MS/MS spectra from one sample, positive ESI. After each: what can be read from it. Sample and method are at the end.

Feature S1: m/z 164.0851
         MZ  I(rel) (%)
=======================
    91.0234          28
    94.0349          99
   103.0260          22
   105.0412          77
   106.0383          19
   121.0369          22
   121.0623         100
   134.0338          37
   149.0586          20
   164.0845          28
No confident match or formula. RT = 16 s

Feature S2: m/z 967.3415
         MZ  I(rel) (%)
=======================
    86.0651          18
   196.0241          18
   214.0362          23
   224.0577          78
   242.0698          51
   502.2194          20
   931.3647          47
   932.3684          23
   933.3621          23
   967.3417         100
Mass differences fit HCl to 931.3647. RT = 47 s

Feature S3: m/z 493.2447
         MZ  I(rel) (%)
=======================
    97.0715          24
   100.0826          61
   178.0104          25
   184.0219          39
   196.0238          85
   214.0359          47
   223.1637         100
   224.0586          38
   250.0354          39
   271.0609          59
No confident match or formula. RT = 84 s

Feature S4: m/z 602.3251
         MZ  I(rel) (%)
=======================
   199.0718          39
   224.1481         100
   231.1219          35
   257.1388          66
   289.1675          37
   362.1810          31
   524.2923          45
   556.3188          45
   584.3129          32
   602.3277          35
Mass differences fit H2O to 584.3129, CH2O2 to 556.3188. RT = 87 s

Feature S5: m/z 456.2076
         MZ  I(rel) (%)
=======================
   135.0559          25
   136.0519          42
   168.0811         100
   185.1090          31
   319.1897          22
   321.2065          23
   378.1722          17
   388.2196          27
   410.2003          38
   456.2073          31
Mass differences fit CH2O2 to 410.2003. RT = 94 s

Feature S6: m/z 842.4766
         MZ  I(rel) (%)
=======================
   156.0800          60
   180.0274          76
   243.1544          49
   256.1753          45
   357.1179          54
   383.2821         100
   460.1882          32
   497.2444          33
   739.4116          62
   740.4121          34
Unknown. RT = 110 s

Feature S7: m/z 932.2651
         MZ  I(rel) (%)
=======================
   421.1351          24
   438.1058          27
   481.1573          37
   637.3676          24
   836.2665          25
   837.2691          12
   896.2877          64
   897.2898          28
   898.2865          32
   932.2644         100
Mass differences fit HCl to 896.2877. RT = 146 s

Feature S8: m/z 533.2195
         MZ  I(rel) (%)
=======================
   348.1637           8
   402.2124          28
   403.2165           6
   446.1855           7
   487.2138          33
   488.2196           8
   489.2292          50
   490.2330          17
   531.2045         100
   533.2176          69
Mass differences fit CO2 to 489.2292, CH2O2 to 487.2138. RT = 153 s

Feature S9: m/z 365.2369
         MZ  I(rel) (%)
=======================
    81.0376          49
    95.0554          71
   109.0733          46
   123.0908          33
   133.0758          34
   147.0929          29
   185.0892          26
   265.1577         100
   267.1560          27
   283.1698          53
Small ions: 133.0758 C8H9N2+. RT = 174 s

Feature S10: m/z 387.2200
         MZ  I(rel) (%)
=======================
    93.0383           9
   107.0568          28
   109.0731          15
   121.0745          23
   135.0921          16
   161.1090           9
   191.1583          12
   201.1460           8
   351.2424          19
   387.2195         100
Mass differences fit HCl to 351.2424. Small ions: 135.0921 C8H11N2+. RT = 177 s

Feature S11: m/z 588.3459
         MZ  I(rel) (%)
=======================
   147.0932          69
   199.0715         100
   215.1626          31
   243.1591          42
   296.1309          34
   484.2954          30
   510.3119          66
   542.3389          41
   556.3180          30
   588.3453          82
Mass differences fit CH4O to 556.3180, CH2O2 to 542.3389. RT = 183 s

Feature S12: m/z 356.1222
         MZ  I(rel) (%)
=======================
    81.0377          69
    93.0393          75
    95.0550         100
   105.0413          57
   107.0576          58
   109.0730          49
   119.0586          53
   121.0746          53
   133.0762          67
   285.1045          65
Small ions: 133.0762 C8H9N2+. RT = 184 s

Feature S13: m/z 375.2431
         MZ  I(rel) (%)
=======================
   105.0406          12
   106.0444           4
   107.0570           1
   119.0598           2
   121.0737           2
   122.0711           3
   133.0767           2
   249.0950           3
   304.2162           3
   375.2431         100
Small ions: 122.0711 C6H8N3+, 119.0598 C7H7N2+. RT = 196 s

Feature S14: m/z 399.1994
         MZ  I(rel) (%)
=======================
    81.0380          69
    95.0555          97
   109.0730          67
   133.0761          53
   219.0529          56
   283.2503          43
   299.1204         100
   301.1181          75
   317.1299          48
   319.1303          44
Small ions: 133.0761 C8H9N2+. RT = 197 s

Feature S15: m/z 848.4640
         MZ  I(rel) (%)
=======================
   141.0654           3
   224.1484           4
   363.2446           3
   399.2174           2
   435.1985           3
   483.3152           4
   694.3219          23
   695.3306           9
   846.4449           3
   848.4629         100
Small ions: 141.0654 C6H9N2O2+. RT = 211 s

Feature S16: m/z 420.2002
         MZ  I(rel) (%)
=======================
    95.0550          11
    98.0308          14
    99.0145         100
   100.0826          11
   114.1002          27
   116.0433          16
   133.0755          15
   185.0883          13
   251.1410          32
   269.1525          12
Small ions: 133.0755 C8H9N2+. RT = 214 s

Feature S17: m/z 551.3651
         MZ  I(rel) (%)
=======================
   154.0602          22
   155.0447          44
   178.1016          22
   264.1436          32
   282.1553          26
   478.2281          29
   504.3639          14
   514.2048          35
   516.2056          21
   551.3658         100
Small ions: 155.0447 C6H7N2O3+. RT = 216 s

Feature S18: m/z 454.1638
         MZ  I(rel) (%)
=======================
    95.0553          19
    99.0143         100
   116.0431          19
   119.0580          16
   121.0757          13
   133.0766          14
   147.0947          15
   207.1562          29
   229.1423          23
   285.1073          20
Small ions: 133.0766 C8H9N2+, 121.0757 C7H9N2+. RT = 229 s

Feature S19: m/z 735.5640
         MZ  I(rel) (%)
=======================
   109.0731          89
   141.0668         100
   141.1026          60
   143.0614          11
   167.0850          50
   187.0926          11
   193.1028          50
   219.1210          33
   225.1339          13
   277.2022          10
Small ions: 141.1026 C7H13N2O+. RT = 247 s

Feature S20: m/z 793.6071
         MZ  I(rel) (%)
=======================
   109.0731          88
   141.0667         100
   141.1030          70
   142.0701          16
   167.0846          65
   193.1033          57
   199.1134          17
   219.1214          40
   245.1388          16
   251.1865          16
Not annotated. RT = 260 s

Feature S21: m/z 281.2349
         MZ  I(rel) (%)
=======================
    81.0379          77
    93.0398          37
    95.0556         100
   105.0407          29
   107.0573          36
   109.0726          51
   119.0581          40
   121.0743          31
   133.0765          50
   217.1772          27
No annotation. RT = 261 s

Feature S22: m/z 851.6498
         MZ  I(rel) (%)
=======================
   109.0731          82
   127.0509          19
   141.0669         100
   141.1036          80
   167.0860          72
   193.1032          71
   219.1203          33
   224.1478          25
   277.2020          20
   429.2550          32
Small ions: 167.0860 C13H11+. RT = 266 s

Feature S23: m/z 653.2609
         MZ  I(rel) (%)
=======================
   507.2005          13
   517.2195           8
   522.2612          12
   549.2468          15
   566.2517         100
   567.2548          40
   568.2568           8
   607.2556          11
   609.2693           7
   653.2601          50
Mass differences fit CH2O2 to 607.2556, C6H10O4 to 507.2005. RT = 270 s

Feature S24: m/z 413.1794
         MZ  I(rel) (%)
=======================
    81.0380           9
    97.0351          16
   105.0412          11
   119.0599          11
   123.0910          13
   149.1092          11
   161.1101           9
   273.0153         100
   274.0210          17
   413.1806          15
Small ions: 119.0599 C7H7N2+. RT = 276 s

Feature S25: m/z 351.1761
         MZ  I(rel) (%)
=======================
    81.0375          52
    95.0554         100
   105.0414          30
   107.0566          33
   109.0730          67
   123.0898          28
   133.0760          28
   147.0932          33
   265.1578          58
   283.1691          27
Small ions: 133.0760 C8H9N2+. RT = 282 s

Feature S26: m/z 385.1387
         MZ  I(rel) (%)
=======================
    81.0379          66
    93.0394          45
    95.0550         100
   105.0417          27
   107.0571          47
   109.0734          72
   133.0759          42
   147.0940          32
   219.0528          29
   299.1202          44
Small ions: 133.0759 C8H9N2+. RT = 294 s

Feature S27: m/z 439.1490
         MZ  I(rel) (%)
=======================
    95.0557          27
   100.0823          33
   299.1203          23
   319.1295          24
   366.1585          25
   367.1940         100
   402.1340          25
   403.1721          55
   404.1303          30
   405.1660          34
Mass differences fit HCl to 403.1721. RT = 295 s

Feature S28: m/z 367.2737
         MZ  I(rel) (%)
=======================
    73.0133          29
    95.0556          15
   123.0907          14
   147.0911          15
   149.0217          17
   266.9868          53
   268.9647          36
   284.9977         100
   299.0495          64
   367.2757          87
Small ions: 147.0911 C9H11N2+. RT = 298 s

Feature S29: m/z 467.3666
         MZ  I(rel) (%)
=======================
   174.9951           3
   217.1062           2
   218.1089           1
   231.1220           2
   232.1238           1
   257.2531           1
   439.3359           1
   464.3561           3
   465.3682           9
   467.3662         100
No confident match or formula. RT = 403 s

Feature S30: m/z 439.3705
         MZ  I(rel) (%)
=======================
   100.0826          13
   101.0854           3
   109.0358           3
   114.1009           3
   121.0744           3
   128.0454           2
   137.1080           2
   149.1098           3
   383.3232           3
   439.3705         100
No annotation. RT = 408 s

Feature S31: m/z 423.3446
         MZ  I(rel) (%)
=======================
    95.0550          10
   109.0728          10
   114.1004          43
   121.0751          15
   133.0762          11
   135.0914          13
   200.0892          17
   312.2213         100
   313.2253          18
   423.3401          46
Small ions: 135.0914 C8H11N2+, 133.0762 C8H9N2+. RT = 411 s

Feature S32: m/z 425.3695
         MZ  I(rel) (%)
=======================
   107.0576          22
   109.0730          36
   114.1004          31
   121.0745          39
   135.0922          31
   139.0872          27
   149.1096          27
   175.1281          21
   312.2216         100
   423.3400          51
Small ions: 135.0922 C8H11N2+. RT = 412 s

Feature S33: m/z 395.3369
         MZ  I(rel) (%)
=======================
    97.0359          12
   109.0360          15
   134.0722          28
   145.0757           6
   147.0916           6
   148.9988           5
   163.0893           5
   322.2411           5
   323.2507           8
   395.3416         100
Small ions: 147.0916 C9H11N2+, 145.0757 C9H9N2+. RT = 413 s

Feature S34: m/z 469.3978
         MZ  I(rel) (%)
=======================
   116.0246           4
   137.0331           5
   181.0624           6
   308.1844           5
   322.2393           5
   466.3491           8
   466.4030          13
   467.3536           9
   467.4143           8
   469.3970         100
Unassigned. RT = 448 s

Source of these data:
Organism or sample type: Lyngbya sp.
MS platform: impact HD
Study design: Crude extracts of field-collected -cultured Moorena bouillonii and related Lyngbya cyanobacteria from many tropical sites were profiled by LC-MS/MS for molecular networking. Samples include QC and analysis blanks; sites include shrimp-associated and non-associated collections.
Sample: latitude and longitude as deposited: 10.26 S, 150.77 E; setting: Papua New Guinea; shrimp association: shrimp; extract: dichloromethane-methanol (2:1); material: cyanobacterial biomass
Study: Moorena bouillonii extracts
Keywords: Cyanobacterium, Moorena bouillonii
